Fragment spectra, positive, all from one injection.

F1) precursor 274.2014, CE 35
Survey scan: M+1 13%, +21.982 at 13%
(268.0564 11);
(261.0520 10);
(197.1462 12);
(155.8737 10);
(114.8525 10);
(95.0859 12) (C7H11+ loss of C7H17NO4);
(79.9477 11);
(76.0397 100) (C2H6NO2+ loss of C12H22O2);
(59.0495 20) (C3H7O+);
(57.0702 17) (C4H9+)
Assignment: Ion formula C14H28NO4+; adduct and structure open. A better scan would help confirm this. (p = 0.97). Elutes at 9.2 min.
Chance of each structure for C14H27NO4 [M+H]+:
  CCCCCCCCCCC(O)C(=O)NCC(=O)O (in silico), p=0.06
  2-(12-hydroxydodecanoylamino)acetic acid, O=C(O)CNC(=O)CCCCCCCCCCCO, p=0.05
  2-(9-hydroxydodecanoylamino)acetic acid, CCCC(O)CCCCCCCC(=O)NCC(=O)O, p=0.04
  other, p=0.85

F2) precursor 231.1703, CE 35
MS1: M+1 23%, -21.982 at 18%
(198.9854 14);
(72.0812 100) (C4H10N+ loss of C7H13NO3);
(60.9268 9);
(54.0069 7)
Assignment: Best ion formula, uncertain: C11H23N2O3+. Likely class: Carboxylic acids and derivatives. (p = 0.86). Elutes at 7.7 min.
Chance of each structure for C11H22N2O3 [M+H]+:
  NCCCCNC(=O)CCCCCC(=O)O (in silico), p=0.06
  ValylIsoleucine, CCC(C)C(NC(=O)C(N)C(C)C)C(=O)O, p=0.05
  Valylleucine, CC(C)CC(NC(=O)C(N)C(C)C)C(=O)O, p=0.05
  other, p=0.84

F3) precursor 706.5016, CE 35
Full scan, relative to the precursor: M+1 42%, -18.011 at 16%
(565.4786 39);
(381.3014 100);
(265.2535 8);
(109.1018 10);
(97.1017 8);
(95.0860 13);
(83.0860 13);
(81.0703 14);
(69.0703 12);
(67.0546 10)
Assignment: Formula candidates: C37H73NO9P+ 0.87. The first would be C37H72NO9P as [M+H]+. Under C37H73NO9P+: main product ions: 565.4786 C35H66O3P+, 381.3014 C23H41O4+, 265.2535 C18H33O+, 109.1018 C8H13+, 97.1017 C7H13+, 95.0860 C7H11+, 83.0860 C6H11+, 81.0703 C6H9+, 69.0703 C5H9+, 67.0546 C5H7+. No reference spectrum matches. Elutes at 11.5 min.

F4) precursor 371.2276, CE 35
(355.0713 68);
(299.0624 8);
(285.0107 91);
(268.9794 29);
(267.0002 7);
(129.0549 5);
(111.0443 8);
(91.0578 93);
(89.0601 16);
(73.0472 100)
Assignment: Reads as siloxane background ion. (p = 0.95) The spectrum may be mixed. Elutes at 7.0 min.

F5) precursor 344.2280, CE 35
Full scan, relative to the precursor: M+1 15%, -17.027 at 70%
(336.6667 21);
(327.2024 59) (C14H31O8+ loss of NH3);
(304.3661 21);
(304.0836 21);
(260.7780 24);
(197.8728 25);
(163.1582 21);
(133.0862 95) (C6H13O3+);
(119.8605 26);
(89.0602 100) (C4H9O2+)
Assignment: [M+NH4]+ of C14H30O8; best candidate, uncertain: heptaethylene glycol, OCCOCCOCCOCCOCCOCCOCCO. Likely class: Organooxygen compounds. (p = 0.64). Elutes at 6.6 min.
Chance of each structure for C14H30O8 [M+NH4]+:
  heptaethylene glycol, OCCOCCOCCOCCOCCOCCOCCO, p=0.64
  other, p=0.36

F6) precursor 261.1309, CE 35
(261.1320 8) (precursor);
(121.0863 3);
(103.0759 31) (C5H11O2+ loss of C5H11NaO4);
(85.1017 17) (C6H13+ loss of C4H9NaO6);
(71.0859 26) (C5H11+ loss of C5H11NaO6);
(59.0495 100) (C3H7O+);
(57.0702 33) (C4H9+)
Assignment: Likely pentaethylene glycol, OCCOCCOCCOCCOCCO (C10H22O6, [M+Na]+). Likely class: Organooxygen compounds. This ion alone may not settle the call. (p = 0.84) The spectrum may be mixed. Elutes at 5.6 min.

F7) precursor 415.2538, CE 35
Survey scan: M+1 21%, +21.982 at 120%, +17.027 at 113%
(283.0748 27);
(133.0864 38) (C6H13O3+ (piece *CCOCCOCCO));
(111.9906 28);
(89.0600 100) (C4H9O2+ (piece *CCOCCO));
(55.0444 29)
Assignment: Likely Nonaethylene glycol, OCCOCCOCCOCCOCCOCCOCCOCCOCCO (C18H38O10, [M+H]+). (p = 0.81). Elutes at 7.3 min.
Chance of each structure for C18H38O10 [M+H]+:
  Nonaethylene glycol, OCCOCCOCCOCCOCCOCCOCCOCCOCCO, p=0.81
  OCCOCCOCCOCC(COCCO)COCCOCCOCCO, p=0.04
  COCOCOCCCOCOCCCOCOCCCOCCOCCO, p=0.04
  other, p=0.11

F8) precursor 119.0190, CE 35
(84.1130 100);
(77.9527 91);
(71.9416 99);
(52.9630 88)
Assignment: Reads as inorganic or metal-containing ion. (p = 0.65) The spectrum may be mixed. Elutes at 8.8 min.

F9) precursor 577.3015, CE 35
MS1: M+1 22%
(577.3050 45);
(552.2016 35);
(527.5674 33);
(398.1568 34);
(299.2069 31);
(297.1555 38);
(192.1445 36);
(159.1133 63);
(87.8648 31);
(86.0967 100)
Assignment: Ion formula C24H45N6O8S+; adduct and structure open. A better scan would help confirm this. Elutes at 7.8 min.

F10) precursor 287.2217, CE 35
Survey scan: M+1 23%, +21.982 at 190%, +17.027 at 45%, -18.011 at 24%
(150.0038 4);
(149.9951 5);
(149.9778 4);
(131.8242 4);
(111.1174 81) (C8H15+ loss of C8H16O4);
(84.9600 5);
(83.0860 5) (C6H11+);
(69.0703 100) (C5H9+);
(57.0700 4) (C4H9+);
(55.0544 13) (C4H7+)
Assignment: [M+H]+ of C16H30O4; best candidate, uncertain: 2,2,4-Trimethyl-1,3-pentadienol diisobutyrate, CC(C)C(=O)OCC(C)(C)C(OC(=O)C(C)C)C(C)C. Likely class: Carboxylic acids and derivatives. (p = 0.52). Elutes at 7.3 min.
Chance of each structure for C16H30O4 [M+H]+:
  2,2,4-Trimethyl-1,3-pentadienol diisobutyrate, CC(C)C(=O)OCC(C)(C)C(OC(=O)C(C)C)C(C)C, p=0.52
  other, p=0.48

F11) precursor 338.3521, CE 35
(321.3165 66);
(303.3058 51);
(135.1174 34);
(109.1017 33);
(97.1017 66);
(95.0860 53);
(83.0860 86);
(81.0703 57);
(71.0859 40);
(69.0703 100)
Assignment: By mass alone: 135.1174 C10H15+, 109.1017 C8H13+, 97.1017 C7H13+, 95.0860 C7H11+, 83.0860 C6H11+, 81.0703 C6H9+, 71.0859 C5H11+, 69.0703 C5H9+. No formula scored well. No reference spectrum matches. Elutes at 11.2 min.

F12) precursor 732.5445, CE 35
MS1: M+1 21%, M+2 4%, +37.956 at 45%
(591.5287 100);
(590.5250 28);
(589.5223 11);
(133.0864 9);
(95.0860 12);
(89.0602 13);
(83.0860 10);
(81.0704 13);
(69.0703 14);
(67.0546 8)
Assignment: Best ion formula, uncertain: C40H77NO8P+. What was isolated is the M+2 isotope of that ion. (p = 0.52). Elutes at 11.0 min.

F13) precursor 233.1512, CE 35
(233.1522 62) (precursor);
(141.0664 6);
(121.1109 4);
(117.0913 4) (C6H13O2+ loss of C7H9Na);
(115.0756 4) (C6H11O2+ loss of C7H11Na);
(87.9936 4);
(81.0702 7) (C6H9+ loss of C7H13NaO2);
(59.0495 44) (C3H7O+ loss of C10H15NaO);
(57.0339 100) (C3H5O+ loss of C10H17NaO)
Assignment: C13H22NaO2+; most likely C13H22O2 as [M+Na]+. No structure assigned. This ion alone may not settle the call. (p = 0.89) The spectrum may be mixed. Elutes at 9.0 min.

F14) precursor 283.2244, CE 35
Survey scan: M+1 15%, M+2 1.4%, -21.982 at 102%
(283.2255 100) (precursor);
(168.0471 2);
(121.1014 2) (C9H13+ loss of C6H19NaO3);
(110.1396 2);
(86.8857 2);
(81.0702 1) (C6H9+);
(69.0703 2) (C5H9+);
(57.0702 2) (C4H9+);
(55.0545 2) (C4H7+)
Assignment: C15H32NaO3+; most likely C15H32O3 as [M+Na]+. No structure assigned. Likely class: Organooxygen compounds. This ion alone may not settle the call. (p = 0.90). Elutes at 12.0 min.

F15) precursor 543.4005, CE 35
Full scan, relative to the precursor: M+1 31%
(543.4011 40) (precursor);
(331.2246 29) (C16H31N2O5+);
(238.1804 49) (C14H24NO2+);
(213.1856 21) (C13H25O2+);
(181.1592 69) (C12H21O+);
(133.0613 100) (C4H9N2O3+);
(115.0506 36) (C4H7N2O2+);
(87.0555 19) (C3H7N2O+);
(83.0856 21) (C6H11+);
(76.0398 73) (C2H6NO2+)
Assignment: C29H55N2O7+; most likely C29H54N2O7 as [M+H]+. No structure assigned. Likely class: Carboxylic acids and derivatives. (p = 0.87). Elutes at 10.6 min.

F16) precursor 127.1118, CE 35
(113.0194 33);
(109.1016 100) (C8H13+ loss of H2O);
(106.8927 13);
(99.0035 18);
(81.0703 36) (C6H9+ loss of C2H6O);
(79.0545 21) (C6H7+ loss of C2H8O);
(71.0494 39) (C4H7O+ loss of C4H8);
(69.0702 52) (C5H9+ loss of C3H6O);
(67.0545 63) (C5H7+ loss of C3H8O);
(57.0701 15) (C4H9+ loss of C4H6O)
Assignment: C8H15O+; most likely C8H14O as [M+H]+. No structure assigned. (p = 0.89) The spectrum may be mixed. Elutes at 13.6 min.

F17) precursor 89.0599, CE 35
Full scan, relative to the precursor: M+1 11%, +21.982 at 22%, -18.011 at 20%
(86.5587 8);
(61.0288 100) (C2H5O2+ loss of C2H4)
Assignment: [M+H]+ of C4H8O2; best candidate, uncertain: Ethyl acetate, CCOC(C)=O. A better scan would help confirm this. (p = 0.54). Elutes at 14.0 min.
Chance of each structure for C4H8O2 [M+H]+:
  Ethyl acetate, CCOC(C)=O, p=0.54
  Isopropyl formate, CC(C)OC=O, p=0.08
  1,3-Dioxane, C1COCOC1, p=0.03
  other, p=0.35

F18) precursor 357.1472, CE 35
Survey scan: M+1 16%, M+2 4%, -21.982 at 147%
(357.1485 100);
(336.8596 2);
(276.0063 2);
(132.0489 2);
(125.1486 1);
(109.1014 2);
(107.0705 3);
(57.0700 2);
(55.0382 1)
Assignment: Best ion formula, uncertain: C24H21O3+. Possibly formed in the source. Elutes at 10.6 min.

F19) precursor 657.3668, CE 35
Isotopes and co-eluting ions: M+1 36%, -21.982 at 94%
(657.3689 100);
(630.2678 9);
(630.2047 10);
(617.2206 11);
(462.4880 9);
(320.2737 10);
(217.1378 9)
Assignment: Best ion formula, uncertain: C28H58NaO15+. This ion alone may not settle the call. Elutes at 8.0 min.

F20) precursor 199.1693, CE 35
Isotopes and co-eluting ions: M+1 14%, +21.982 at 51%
(111.1173 31) (C8H15+ loss of C4H8O2);
(106.9639 3);
(104.9484 5);
(95.0858 3);
(83.0858 5) (C6H11+ loss of C6H12O2);
(79.0544 3);
(74.0966 7);
(69.0703 100) (C5H9+ loss of C7H14O2);
(67.0545 3);
(55.0546 17) (C4H7+ loss of C8H16O2)
Assignment: C12H23O2+; most likely C12H22O2 as [M+H]+. No structure assigned. (p = 0.87). Elutes at 7.7 min.

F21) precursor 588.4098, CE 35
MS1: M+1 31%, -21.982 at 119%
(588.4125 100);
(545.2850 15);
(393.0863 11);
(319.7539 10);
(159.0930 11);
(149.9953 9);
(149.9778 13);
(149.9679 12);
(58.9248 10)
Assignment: Best ion formula, uncertain: C30H55N5NaO5+. This ion alone may not settle the call. Elutes at 8.2 min.

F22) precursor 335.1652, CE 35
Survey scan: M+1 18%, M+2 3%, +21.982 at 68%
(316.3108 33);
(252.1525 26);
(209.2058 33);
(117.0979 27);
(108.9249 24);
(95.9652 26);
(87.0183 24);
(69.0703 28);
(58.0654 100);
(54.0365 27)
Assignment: By mass alone: 69.0703 C5H9+, 58.0654 C3H8N+. No formula scored well. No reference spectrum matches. Elutes at 10.6 min.

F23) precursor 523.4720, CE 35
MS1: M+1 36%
(523.4740 100) (precursor);
(159.0594 9);
(136.0622 43);
(95.0859 22) (C7H11+);
(85.1014 13) (C6H13+);
(83.0858 9) (C6H11+);
(81.0704 16) (C6H9+);
(71.0860 23) (C5H11+);
(67.0545 11) (C5H7+);
(57.0703 32) (C4H9+)
Assignment: Ion formula C33H63O4+; adduct and structure open. Likely class: Glycerolipids. (p = 1.00). Elutes at 10.1 min.

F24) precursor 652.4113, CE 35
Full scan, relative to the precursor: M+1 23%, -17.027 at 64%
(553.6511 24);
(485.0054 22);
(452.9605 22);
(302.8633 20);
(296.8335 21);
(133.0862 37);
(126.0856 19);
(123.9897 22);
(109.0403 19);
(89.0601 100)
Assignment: [M+NH4]+ of C28H58O15; best candidate, uncertain: HO-PEG14-OH, OCCOCCOCCOCCOCCOCCOCCOCCOCCOCCOCCOCCOCCOCCO. Some main peaks are unassigned, so the spectrum may be mixed. Elutes at 8.0 min.

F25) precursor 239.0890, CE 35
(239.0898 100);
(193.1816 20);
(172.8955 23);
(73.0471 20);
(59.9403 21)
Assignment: Ion formula C10H16NaO5+; adduct and structure open. This ion alone may not settle the call. The spectrum may be mixed. Elutes at 7.5 min.

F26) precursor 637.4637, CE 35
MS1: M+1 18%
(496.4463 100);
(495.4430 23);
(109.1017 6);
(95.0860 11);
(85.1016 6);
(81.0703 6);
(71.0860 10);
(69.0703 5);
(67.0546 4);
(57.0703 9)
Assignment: Ion formula C33H67NO8P+; adduct and structure open. What was isolated is the M+1 isotope of that ion. Elutes at 11.3 min.

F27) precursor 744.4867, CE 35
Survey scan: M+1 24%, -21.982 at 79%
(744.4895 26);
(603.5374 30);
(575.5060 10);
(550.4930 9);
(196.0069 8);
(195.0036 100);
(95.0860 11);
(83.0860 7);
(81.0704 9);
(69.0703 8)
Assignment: Best ion formula, uncertain: C38H73NaO10P+. Elutes at 11.7 min.

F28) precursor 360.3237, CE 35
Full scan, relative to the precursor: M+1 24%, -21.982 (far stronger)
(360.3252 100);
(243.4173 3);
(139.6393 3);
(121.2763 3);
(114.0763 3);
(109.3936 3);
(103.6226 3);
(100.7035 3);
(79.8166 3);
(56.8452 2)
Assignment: Ion formula C22H43NNaO+; adduct and structure open. This ion alone may not settle the call. Elutes at 11.4 min.

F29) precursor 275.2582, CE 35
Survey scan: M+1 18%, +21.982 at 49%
(247.0860 13);
(237.1019 7);
(219.0910 19);
(193.0754 15);
(149.0491 16);
(117.0915 7) (C6H13O2+ loss of C10H22O);
(85.1016 53) (C6H13+ loss of C10H22O3);
(71.0859 61) (C5H11+);
(59.0495 100) (C3H7O+);
(57.0702 23) (C4H9+)
Assignment: C16H35O3+; most likely C16H34O3 as [M+H]+. No structure assigned. A better scan would help confirm this. (p = 0.93). Elutes at 8.7 min.
Chance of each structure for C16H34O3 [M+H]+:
  1-(1-decoxypropan-2-yloxy)propan-2-ol, CCCCCCCCCCOCC(C)OCC(C)O, p=0.14
  other, p=0.86

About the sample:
Organism: Vibrio cholerae
Instrument: Thermo Fusion Orbitrap
Method: rp pos
Strain: N16961 background
Material: bacterial cells
Run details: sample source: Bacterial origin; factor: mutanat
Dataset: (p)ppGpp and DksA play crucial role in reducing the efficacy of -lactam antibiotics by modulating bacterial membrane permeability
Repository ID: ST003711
